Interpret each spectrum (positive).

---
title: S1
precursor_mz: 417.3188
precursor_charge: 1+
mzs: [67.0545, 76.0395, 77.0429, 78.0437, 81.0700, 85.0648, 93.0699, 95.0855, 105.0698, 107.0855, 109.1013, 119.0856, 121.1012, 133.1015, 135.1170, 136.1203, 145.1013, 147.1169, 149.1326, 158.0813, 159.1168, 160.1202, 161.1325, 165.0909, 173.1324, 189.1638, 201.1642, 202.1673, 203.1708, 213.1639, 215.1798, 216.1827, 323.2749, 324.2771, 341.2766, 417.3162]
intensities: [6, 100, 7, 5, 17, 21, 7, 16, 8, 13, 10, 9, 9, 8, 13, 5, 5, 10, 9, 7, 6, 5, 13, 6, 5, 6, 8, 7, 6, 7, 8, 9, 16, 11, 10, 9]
Tentatively Glycolithocholic acid, CC(CCC(=O)NCC(=O)O)C1CCC2C3CCC4CC(O)CCC4(C)C3CCC12C (C26H43NO4, [M+H-H2O]+). What was isolated is the M+1 isotope of that ion. Observed at 4.4 min.

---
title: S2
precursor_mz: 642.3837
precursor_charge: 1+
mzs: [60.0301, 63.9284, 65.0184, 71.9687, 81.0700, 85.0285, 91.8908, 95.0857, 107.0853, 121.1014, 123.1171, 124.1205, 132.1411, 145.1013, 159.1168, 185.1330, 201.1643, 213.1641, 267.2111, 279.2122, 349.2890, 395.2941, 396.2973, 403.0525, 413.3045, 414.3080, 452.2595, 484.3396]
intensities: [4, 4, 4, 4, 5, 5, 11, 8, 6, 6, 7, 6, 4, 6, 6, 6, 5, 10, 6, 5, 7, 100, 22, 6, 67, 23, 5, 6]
Low-mass fragments fit 159.1168 C12H15+, 145.1013 C11H13+, 123.1171 C9H15+, 121.1014 C9H13+, 107.0853 C8H11+, 95.0857 C7H11+, 81.0700 C6H9+. Formula: undetermined. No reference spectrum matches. Observed at 4.4 min.

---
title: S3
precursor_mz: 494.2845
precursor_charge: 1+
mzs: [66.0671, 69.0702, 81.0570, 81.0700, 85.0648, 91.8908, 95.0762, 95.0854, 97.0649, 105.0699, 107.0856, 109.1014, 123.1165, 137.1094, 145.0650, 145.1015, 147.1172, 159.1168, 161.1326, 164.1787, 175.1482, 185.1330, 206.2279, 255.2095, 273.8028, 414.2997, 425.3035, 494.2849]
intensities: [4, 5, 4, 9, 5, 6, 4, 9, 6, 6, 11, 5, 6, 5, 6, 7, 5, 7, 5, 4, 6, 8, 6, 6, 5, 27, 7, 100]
Low-mass fragments fit 161.1326 C12H17+, 159.1168 C12H15+, 147.1172 C11H15+, 145.1015 C11H13+, 123.1165 C9H15+, 109.1014 C8H13+, 107.0856 C8H11+, 105.0699 C8H9+, 97.0649 C6H9O+, 95.0854 C7H11+, 85.0648 C5H9O+, 81.0700 C6H9+, 69.0702 C5H9+. Formula: undetermined. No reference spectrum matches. Observed at 4.4 min.

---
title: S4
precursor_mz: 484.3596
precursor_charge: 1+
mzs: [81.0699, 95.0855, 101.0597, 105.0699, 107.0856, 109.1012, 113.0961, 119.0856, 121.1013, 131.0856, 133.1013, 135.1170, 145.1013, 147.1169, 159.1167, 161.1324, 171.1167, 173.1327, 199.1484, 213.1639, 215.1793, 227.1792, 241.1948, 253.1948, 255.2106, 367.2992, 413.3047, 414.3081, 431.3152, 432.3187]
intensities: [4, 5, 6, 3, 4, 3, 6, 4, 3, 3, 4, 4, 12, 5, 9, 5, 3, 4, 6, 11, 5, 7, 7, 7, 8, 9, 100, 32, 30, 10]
Low-mass fragments fit 159.1167 C12H15+, 145.1013 C11H13+, 113.0961 C7H13O+, 101.0597 C5H9O2+, 95.0855 C7H11+. Formula: undetermined. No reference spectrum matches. Observed at 4.5 min.

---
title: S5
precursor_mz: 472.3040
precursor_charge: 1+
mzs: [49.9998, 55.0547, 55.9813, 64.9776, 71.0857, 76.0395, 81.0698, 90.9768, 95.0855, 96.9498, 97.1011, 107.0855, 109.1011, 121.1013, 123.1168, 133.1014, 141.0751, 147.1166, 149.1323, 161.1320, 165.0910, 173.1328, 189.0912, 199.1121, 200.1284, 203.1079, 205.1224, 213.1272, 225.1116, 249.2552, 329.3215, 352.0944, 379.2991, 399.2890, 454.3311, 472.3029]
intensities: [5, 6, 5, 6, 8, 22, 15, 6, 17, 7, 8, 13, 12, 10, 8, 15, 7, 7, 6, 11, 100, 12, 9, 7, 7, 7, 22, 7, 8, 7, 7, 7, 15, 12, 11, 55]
Low-mass fragments fit 173.1328 C13H17+, 165.0910 C10H13O2+, 149.1323 C11H17+, 147.1166 C11H15+, 133.1014 C10H13+, 123.1168 C9H15+, 121.1013 C9H13+, 109.1011 C8H13+, 107.0855 C8H11+, 97.1011 C7H13+, 95.0855 C7H11+, 81.0698 C6H9+, 76.0395 C2H6NO2+, 71.0857 C5H11+, 55.0547 C4H7+. Formula: undetermined. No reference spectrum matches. Observed at 4.6 min.

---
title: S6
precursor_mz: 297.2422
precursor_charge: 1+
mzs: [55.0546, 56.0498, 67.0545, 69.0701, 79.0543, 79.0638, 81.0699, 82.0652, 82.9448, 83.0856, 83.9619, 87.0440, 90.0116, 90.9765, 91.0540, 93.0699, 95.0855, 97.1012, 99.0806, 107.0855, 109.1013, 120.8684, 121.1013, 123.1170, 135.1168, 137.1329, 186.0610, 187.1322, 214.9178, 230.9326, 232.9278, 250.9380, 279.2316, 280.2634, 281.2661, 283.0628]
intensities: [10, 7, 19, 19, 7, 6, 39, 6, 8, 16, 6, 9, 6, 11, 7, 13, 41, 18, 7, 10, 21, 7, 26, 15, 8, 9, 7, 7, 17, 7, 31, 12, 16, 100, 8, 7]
ion: ["C4H7+", null, "C5H7+", "C5H9+", "C6H7+", null, "C6H9+", null, null, "C6H11+", null, "C4H7O2+", null, null, "C7H7+", "C7H9+", "C7H11+", "C7H13+", "C6H11O+", "C8H11+", "C8H13+", null, "C9H13+", "C9H15+", "C10H15+", "C10H17+", null, "C10H19O3+", null, null, null, null, "C18H31O2+ (loss of H2O)", null, null, null]
The ion is C18H33O3+. Observed at 4.6 min.

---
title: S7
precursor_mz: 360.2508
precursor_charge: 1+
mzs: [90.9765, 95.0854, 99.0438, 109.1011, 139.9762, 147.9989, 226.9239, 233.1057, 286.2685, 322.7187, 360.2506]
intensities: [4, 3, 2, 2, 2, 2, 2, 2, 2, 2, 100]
The ion is C20H35NNaO3+. Another ion of the same compound would help confirm this. Observed at 4.9 min.

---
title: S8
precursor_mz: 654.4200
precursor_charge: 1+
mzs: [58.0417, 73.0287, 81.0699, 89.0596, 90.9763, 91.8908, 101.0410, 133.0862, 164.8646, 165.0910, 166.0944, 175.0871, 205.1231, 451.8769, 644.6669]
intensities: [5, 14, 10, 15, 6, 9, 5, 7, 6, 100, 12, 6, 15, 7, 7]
ion: [null, "C3H5O2+", "C6H9+", null, null, null, null, null, null, "C10H13O2+", null, null, "C13H17O2+", null, null]
Best ion formula, uncertain: C35H60NO10+. Another ion of the same compound would help confirm this. Observed at 5.0 min.

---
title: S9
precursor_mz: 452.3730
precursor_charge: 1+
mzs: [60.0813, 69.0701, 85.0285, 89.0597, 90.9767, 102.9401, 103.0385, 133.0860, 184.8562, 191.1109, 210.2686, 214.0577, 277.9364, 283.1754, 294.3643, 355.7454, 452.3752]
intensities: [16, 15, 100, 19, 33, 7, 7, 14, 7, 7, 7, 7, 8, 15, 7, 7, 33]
ion: ["C3H10N+", "C5H9+", "C4H5O2+", null, null, null, "C4H7O3+", null, null, null, null, null, null, null, null, null, "C27H50NO4+ (precursor)"]
The ion is C27H50NO4+. Likely class: Fatty Acyls. A better scan would help confirm this. Observed at 5.6 min.

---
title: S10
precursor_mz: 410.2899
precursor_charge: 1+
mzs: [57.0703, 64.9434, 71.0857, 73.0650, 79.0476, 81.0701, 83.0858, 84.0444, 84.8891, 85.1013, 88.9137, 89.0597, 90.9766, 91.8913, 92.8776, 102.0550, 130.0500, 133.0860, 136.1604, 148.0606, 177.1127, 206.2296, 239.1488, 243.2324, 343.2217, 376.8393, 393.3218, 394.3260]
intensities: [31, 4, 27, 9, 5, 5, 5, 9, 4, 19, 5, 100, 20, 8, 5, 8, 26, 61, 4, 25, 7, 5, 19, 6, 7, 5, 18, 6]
ion: ["C4H9+", null, "C5H11+", "C4H9O+", null, "C6H9+", "C6H11+", "C4H6NO+", null, "C6H13+", null, null, null, null, null, "C4H8NO2+", "C5H8NO3+", null, null, "C5H10NO4+", null, null, null, "C15H31O2+", null, null, null, null]
Likely formula C23H39NO5 ([M+H]+, ion C23H40NO5+). Likely class: Carboxylic acids and derivatives. Observed at 5.7 min.

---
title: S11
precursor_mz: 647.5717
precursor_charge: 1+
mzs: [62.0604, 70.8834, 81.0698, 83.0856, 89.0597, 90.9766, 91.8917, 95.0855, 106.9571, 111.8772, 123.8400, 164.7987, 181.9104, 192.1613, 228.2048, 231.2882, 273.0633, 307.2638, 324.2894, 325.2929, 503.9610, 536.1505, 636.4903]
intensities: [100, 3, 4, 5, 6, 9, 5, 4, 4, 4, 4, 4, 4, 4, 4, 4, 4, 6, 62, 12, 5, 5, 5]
ion: ["C2H8NO+", null, "C6H9+", "C6H11+", null, null, null, null, null, null, null, null, null, null, null, null, null, "C20H35O2+", "C20H38NO2+", null, null, null, null]
A weak lead: NAE 18:2, C20H37NO2, [2M+H]+. Another ion of the same compound would help confirm this. Observed at 5.9 min.

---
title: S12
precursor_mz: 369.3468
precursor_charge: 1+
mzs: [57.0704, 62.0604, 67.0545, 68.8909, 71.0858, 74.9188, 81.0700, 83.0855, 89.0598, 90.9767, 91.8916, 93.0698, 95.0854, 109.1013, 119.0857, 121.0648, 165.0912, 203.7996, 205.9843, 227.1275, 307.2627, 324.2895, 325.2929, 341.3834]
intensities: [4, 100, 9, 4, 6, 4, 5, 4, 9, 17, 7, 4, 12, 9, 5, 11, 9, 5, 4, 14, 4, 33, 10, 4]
ion: [null, "C2H8NO+", "C5H7+", null, "C5H11+", null, "C6H9+", "C6H11+", null, null, null, null, "C7H11+", "C8H13+", "C9H11+", "C8H9O+", "C10H13O2+", null, null, null, null, "C20H38NO2+ (loss of C2H7N)", null, null]
Best ion formula, uncertain: C22H45N2O2+. Observed at 5.9 min.

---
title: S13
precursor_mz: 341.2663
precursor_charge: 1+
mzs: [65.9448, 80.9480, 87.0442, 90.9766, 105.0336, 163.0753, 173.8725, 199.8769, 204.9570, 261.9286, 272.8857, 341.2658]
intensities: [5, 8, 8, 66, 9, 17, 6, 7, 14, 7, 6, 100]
The ion is C18H38NaO4+. Another ion of the same compound would help confirm this. Observed at 6.0 min.

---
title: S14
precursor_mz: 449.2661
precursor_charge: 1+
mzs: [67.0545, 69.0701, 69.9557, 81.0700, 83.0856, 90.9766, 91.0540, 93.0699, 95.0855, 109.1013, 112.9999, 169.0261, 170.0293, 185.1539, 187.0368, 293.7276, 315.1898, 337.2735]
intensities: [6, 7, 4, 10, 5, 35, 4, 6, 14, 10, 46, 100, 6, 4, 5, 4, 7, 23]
ion: ["C5H7+", "C5H9+", null, "C6H9+", "C6H11+", null, "C7H7+", "C7H9+", "C7H11+", "C8H13+", "CH6O4P+", "C4H10O5P+", null, "C11H21O2+", "C4H12O6P+", null, null, "C21H37O3+"]
Tentatively CCCCCC=CCC=CCCCCCCCC(=O)OCC(O)COP(=O)(O)OC or a related isomer (C22H41O7P, [M+H]+). Observed at 6.1 min.
Candidates for C22H41O7P [M+H]+, with the chance of each: CCCCCC=CCC=CCCCCCCCC(=O)OCC(O)COP(=O)(O)OC 51%; CCCCCC=CCC=CCCCCCCCC(=O)OC(CO)COP(=O)(O)OC (in silico) 4%; not listed 45%

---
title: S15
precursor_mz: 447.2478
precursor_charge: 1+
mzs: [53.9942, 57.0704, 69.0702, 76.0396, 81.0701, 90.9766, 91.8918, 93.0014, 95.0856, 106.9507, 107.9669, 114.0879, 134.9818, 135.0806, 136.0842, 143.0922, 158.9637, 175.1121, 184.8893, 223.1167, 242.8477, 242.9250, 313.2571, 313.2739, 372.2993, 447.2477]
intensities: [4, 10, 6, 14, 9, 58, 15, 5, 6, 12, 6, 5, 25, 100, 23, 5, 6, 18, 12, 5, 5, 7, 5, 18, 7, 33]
ion: [null, "C4H9+", "C5H9+", null, "C6H9+", null, null, null, "C7H11+", null, null, null, "CH5NaO4P+", "C9H11O+", null, null, null, "C12H15O+", null, null, null, null, null, "C19H37O3+", null, "C20H41NaO7P+ (precursor)"]
Likely formula C20H41O7P ([M+Na]+, ion C20H41NaO7P+). Likely class: Glycerophospholipids. Another ion of the same compound would help confirm this. Observed at 6.5 min.

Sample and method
Source: Homo sapiens
Instrument: Q Exactive
Study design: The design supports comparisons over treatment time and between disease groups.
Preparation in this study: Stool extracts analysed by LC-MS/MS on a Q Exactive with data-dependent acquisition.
Time: week 0
Material: feces
Clinical group: Crohn's disease
Project: Untargeted Metabolomics Samples UCSD
